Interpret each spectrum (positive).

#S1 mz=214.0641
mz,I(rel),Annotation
70.0658,390,C4H8N+
95.0608,251,C5H7N2+
110.0715,166,C5H8N3+
141.0003,1000,C6H5O2S+ loss of C2H7N3
158.0269,625,C6H8NO2S+ loss of C2H4N2
170.0745,569,C7H12N3S+ loss of CO2
212.0738,545,
212.0945,835,
212.1030,170,
214.0642,382,precursor
Ion formula probably C8H12N3O2S+. This spectrum alone may not be enough to confirm it. Estimated probability 0.80. The spectrum may be mixed. RT 275 s. CE 30.
Ranked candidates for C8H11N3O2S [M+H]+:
- O=C(O)C1CSC(Cc2cnc[nH]2)N1 (in silico), p=13%
- O=C(O)C1(Cc2cnc[nH]2)NCCS1, p=3%
- none of these, p=84%

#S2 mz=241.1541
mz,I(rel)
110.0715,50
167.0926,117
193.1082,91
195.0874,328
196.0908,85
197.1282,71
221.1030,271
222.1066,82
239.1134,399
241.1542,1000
Ion formula probably C12H21N2O3+. This spectrum alone may not be enough to confirm it. RT 275 s. CE 30.

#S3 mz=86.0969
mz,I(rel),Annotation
56.0503,33,C3H6N+ loss of C2H6
57.0582,131,
58.0660,60,C3H8N+ loss of C2H4
69.0706,680,C5H9+ loss of NH3
70.0740,47,
86.0970,1000,precursor
Likely formula C5H11N ([M+H]+, ion C5H12N+). Estimated probability 0.82. RT 275 s. CE 30.

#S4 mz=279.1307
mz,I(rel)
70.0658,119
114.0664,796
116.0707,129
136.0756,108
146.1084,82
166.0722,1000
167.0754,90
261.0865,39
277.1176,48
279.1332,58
By mass alone: 116.0707 C5H10NO2+, 70.0658 C4H8N+. No formula scored well. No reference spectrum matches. RT 276 s. CE 30.

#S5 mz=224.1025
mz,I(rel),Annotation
86.0970,152,
87.0446,482,C4H7O2+
123.0554,458,C6H7N2O+
134.0963,162,C9H12N+ loss of CH2N2O3
137.1072,407,C8H13N2+ loss of C2HNO3
146.0712,623,C8H8N3+ loss of C2H6O3
161.1072,295,
178.0863,183,
206.0922,1000,C10H12N3O2+ loss of H2O
224.1027,394,precursor
Ion formula probably C10H14N3O3+. This spectrum alone may not be enough to confirm it. Estimated probability 0.52. RT 276 s. CE 30.

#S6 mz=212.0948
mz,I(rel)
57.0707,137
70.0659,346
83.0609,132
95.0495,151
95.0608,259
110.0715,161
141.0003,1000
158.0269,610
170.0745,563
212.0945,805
Ion formula probably C7H18NO4S+. This spectrum alone may not be enough to confirm it. Some main peaks are unassigned, so the spectrum may be mixed. The spectrum may be mixed. RT 277 s. CE 30.

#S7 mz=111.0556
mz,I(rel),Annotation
55.0551,70,C4H7+ loss of CN2O
70.0658,105,
82.0531,141,
83.0497,79,
83.0609,353,C4H7N2+ loss of CO
84.0813,62,
93.0452,68,C5H5N2+ loss of H2O
95.0608,83,
109.0763,45,
111.0555,1000,precursor
[M+H]+ of C5H6N2O; best candidate, uncertain: Imidazole-4-acetaldehyde, O=CCc1c[nH]cn1. Estimated probability 0.63. RT 278 s. CE 30.
Ranked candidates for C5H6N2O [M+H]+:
- Imidazole-4-acetaldehyde, O=CCc1c[nH]cn1, p=63%
- 1,2-dihydropyrazine-2-carbaldehyde, O=CC1C=NC=CN1, p=4%
- none of these, p=33%

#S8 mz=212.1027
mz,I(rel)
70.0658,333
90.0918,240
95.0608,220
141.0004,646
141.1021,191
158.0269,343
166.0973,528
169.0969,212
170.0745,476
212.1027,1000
Mass differences fit HNCO to 169.0969, CH2O2 to 166.0973. By mass alone: 166.0973 C8H12N3O+, 95.0608 C5H7N2+, 90.0918 C4H12NO+, 70.0658 C4H8N+. No formula scored well. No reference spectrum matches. The spectrum may be mixed. RT 278 s. CE 30.

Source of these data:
Species: Mus musculus gut microbiota
Acquired on: Thermo Q Exactive Orbitrap
Material: culture medium of fecal microbiota
Method: HILIC positive mode
Dose: 4 g/L
Time: 24 h
Treatment: 13C-cellulose
Run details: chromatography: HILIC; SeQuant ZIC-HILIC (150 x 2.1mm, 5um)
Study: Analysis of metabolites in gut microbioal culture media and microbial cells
